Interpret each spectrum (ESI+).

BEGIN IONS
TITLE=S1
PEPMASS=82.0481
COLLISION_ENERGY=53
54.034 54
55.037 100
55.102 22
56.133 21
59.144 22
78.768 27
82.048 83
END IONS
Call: The ion is C4H5N2+. What was isolated is the M+1 isotope of that ion. RT 11.4 min.

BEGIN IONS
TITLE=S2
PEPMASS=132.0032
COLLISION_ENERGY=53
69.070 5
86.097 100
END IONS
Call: Unassigned. The spectrum may be mixed. RT 11.4 min.

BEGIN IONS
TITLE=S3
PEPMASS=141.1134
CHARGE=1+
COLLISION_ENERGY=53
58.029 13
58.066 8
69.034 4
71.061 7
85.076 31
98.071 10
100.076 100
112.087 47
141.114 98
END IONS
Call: The ion is C6H13N4+. RT 11.3 min.

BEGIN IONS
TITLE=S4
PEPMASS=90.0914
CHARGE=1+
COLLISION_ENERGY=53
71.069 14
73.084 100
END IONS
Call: The ion is C4H12NO+. Some main peaks are unassigned, so the spectrum may be mixed. RT 11.3 min.

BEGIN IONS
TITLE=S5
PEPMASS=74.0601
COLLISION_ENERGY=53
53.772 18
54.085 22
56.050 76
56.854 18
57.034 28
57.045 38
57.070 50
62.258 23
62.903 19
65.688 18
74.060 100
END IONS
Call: The ion is C3H8NO+. A better scan would help confirm this. The spectrum may be mixed. RT 11.6 min.

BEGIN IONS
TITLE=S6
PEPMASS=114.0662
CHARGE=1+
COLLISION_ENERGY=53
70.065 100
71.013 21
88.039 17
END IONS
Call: C4H8N3O+; most likely C4H7N3O as [M+H]+. No structure assigned. RT 11.4 min.

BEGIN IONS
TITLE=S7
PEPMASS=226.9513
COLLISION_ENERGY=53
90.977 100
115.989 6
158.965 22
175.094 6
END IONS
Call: Likely inorganic or metal-containing ion. RT 11.5 min.

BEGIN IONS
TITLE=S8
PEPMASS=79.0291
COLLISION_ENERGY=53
52.019 100 C3H2N+
53.002 5
67.050 5
79.029 12 precursor
END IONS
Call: C4H3N2+; most likely C4H2N2 as [M+H]+. No structure assigned. RT 11.5 min.

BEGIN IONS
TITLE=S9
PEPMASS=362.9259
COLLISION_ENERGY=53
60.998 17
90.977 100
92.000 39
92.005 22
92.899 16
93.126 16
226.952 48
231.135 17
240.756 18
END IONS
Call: Likely inorganic or metal-containing ion. RT 11.4 min.

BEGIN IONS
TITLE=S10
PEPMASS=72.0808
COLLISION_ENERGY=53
52.248 3
52.600 3
55.055 4 C4H7+
56.050 6 C3H6N+
57.058 13
64.526 4
70.065 8
72.081 100 precursor
END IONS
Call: The ion is C4H10N+. RT 11.6 min.

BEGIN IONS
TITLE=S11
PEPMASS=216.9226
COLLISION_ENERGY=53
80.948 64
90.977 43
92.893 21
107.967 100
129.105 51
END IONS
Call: Likely inorganic or metal-containing ion. RT 11.4 min.

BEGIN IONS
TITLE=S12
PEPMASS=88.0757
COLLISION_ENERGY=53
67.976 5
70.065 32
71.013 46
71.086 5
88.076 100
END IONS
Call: C4H10NO+; most likely C4H9NO as [M+H]+. No structure assigned. RT 11.5 min.

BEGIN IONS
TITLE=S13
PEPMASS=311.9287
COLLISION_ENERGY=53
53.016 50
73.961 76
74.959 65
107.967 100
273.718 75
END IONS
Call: Likely inorganic or metal-containing ion. RT 11.6 min.

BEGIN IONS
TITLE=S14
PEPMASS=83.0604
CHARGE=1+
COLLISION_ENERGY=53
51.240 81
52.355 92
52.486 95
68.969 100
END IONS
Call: Ion formula probably C4H7N2+. A better scan would help confirm this. Some main peaks are unassigned, so the spectrum may be mixed. RT 11.4 min.

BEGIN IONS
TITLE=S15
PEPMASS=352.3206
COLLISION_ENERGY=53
55.054 9 C4H7+
67.054 27 C5H7+
69.070 6 C5H9+
70.065 8 C4H8N+
72.081 97 C4H10N+
79.054 7 C6H7+
81.070 13 C6H9+
87.959 6
90.091 15 C4H12NO+
95.086 6 C7H11+
158.198 6
295.200 6
352.321 100 precursor
END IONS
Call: Tentatively 2-(dimethylamino)ethyl (9Z,12Z)-octadeca-9,12-dienoate, CCCCCC=CCC=CCCCCCCCC(=O)OCCN(C)C or a related isomer (C22H41NO2, [M+H]+). Class: Fatty Acyls. RT 11.5 min.
Chance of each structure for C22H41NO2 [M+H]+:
  2-(dimethylamino)ethyl (9Z,12Z)-octadeca-9,12-dienoate, CCCCCC=CCC=CCCCCCCCC(=O)OCCN(C)C (55%)
  N-(1-hydroxybutan-2-yl)octadeca-9,12-dienamide, CCCCCC=CCC=CCCCCCCCC(=O)NC(CC)CO (5%)
  not listed (40%)

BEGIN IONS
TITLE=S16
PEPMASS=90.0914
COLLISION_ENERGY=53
70.065 11
72.081 100 C4H10N+
90.091 59 precursor
END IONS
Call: [M+H]+ of C4H11NO, probably Dimethylethanolamine, CN(C)CCO. Class: Organonitrogen compounds. RT 11.3 min.
Chance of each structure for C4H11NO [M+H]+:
  Dimethylethanolamine, CN(C)CCO (77%)
  not listed (23%)

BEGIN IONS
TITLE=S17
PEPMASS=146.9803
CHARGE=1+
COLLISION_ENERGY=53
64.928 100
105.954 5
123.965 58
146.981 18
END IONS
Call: Likely inorganic or metal-containing ion. RT 11.4 min.

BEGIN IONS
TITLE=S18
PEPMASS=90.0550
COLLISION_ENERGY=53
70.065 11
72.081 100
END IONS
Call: The ion is C3H8NO2+. Some main peaks are unassigned, so the spectrum may be mixed. The spectrum may be mixed. RT 11.3 min.

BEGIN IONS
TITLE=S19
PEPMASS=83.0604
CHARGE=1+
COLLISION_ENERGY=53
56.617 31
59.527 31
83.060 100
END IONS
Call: Ion formula probably C4H7N2+. A better scan would help confirm this. RT 11.4 min.

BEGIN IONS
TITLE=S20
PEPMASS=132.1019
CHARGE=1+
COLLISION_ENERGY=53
69.070 8 C5H9+
86.097 100 C5H12N+
90.055 13 C3H8NO2+
92.004 4
END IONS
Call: Tentatively Leucine, CC(C)CC(N)C(=O)O or a related isomer (C6H13NO2, [M+H]+). Class: Carboxylic acids and derivatives. RT 11.3 min.
Chance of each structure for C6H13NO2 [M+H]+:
  Leucine, CC(C)CC(N)C(=O)O (55%)
  Isoleucine, CCC(C)C(N)C(=O)O (6%)
  not listed (39%)

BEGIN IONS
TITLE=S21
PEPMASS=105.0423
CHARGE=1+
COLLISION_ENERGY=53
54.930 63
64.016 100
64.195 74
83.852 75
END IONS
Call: The ion is C4H6N2Na+. Another ion of the same compound would help confirm this. Some main peaks are unassigned, so the spectrum may be mixed. RT 11.5 min.

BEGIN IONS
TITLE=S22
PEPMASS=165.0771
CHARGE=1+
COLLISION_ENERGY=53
53.005 2
59.068 3
69.045 7 C3H5N2+
70.093 3
77.074 2
77.091 8
81.045 6 C4H5N2+
82.945 3
92.004 4
96.056 4 C4H6N3+
108.056 7 C5H6N3+
124.051 8 C5H6N3O+
126.066 4 C5H8N3O+
165.077 100 precursor
END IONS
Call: Ion formula probably C7H9N4O+. Class: Imidazopyrimidines. RT 11.3 min.

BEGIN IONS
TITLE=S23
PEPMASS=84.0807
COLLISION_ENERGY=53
56.050 51 C3H6N+
81.070 42
84.081 100 precursor
END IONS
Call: C5H10N+; most likely C5H9N as [M+H]+. No structure assigned. A better scan would help confirm this. The spectrum may be mixed. RT 11.4 min.
Chance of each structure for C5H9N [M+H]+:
  Pentanenitrile, CCCCC#N (23%)
  2-Methylbutyronitrile, CCC(C)C#N (4%)
  not listed (73%)

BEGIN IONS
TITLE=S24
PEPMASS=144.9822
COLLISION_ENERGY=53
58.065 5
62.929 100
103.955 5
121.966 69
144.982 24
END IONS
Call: Likely inorganic or metal-containing ion. RT 11.3 min.

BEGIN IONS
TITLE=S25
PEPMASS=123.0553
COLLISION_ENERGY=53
78.034 8 C5H4N+
80.049 19 C5H6N+
82.933 6
95.060 16 C5H7N2+
123.055 100 precursor
END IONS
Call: C6H7N2O+; most likely C6H6N2O as [M+H]+. No structure assigned. RT 11.3 min.
Chance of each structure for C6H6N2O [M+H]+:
  Nicotinamide, NC(=O)c1cccnc1 (26%)
  Isonicotinamide, NC(=O)c1ccncc1 (4%)
  not listed (70%)

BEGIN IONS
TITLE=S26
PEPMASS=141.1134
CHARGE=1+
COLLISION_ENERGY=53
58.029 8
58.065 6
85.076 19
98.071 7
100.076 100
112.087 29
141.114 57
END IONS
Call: The ion is C6H13N4+. RT 11.6 min.

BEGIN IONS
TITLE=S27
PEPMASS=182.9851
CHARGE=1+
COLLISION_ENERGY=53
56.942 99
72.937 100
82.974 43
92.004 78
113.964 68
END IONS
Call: Likely inorganic or metal-containing ion. RT 11.5 min.

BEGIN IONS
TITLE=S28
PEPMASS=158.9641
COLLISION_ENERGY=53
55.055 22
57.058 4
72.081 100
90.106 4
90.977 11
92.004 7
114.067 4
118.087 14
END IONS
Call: Unknown. RT 11.5 min.

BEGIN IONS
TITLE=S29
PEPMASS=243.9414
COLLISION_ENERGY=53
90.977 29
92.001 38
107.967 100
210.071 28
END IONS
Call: Probably not a sample metabolite as such: salt cluster ion, C2H2NO7Na4+. RT 11.6 min.

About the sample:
Mass spectrometer: Thermo Q Exactive Orbitrap
This injection: run type: blank
Project: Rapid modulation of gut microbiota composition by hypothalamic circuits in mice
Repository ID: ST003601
